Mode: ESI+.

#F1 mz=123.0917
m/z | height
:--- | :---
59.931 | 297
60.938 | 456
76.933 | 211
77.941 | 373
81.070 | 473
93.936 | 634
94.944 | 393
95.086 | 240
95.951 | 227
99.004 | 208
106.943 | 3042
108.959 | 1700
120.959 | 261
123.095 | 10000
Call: No annotation. tR 12.8 min.

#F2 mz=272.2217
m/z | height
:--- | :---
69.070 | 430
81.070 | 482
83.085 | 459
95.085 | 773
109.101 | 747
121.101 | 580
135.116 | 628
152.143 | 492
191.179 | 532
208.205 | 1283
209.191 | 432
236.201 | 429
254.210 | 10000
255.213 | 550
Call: Ion C15H30NO3+, likely [M+H]+ of C15H29NO3; structure open. tR 13.1 min.

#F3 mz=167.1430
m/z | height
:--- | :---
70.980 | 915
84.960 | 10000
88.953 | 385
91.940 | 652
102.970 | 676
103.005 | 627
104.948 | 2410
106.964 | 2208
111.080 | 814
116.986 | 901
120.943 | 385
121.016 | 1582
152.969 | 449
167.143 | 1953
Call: Ion formula C11H19O+; adduct and structure open. May be an in-source fragment. Much of the strong signal is not assigned to this ion. tR 13.3 min.

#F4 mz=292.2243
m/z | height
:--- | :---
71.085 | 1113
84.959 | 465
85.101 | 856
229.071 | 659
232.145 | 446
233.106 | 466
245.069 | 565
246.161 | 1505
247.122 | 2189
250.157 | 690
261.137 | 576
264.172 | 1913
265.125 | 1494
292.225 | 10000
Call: No annotation. tR 13.5 min.

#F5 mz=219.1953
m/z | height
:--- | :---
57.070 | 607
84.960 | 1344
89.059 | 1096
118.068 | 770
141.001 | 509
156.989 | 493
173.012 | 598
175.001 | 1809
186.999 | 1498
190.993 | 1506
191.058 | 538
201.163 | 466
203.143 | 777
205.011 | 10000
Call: Best ion formula, uncertain: C12H27O3+. Much of the strong signal is not assigned to this ion. tR 13.6 min.

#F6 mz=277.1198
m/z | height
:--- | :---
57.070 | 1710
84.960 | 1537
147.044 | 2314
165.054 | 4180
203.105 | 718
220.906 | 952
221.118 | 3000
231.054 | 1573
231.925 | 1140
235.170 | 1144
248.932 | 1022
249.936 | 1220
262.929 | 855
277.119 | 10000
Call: Unknown. tR 14.1 min.

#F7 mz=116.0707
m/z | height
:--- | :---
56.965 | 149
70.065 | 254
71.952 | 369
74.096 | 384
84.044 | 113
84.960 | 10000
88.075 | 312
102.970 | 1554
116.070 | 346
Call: Ion formula C5H10NO2+; adduct and structure open. Much of the strong signal is not assigned to this ion. tR 14.1 min.

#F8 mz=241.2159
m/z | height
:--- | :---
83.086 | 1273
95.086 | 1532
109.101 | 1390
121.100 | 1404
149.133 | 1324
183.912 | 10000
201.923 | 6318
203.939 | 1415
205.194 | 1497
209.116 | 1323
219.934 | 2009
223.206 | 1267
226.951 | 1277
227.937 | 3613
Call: Best ion formula, uncertain: C15H29O2+. Much of the strong signal is not assigned to this ion. tR 14.3 min.

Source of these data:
Organism or sample type: Mus musculus
Mass spectrometer: Q Exactive HF
Material: pancreatic islets
Dataset: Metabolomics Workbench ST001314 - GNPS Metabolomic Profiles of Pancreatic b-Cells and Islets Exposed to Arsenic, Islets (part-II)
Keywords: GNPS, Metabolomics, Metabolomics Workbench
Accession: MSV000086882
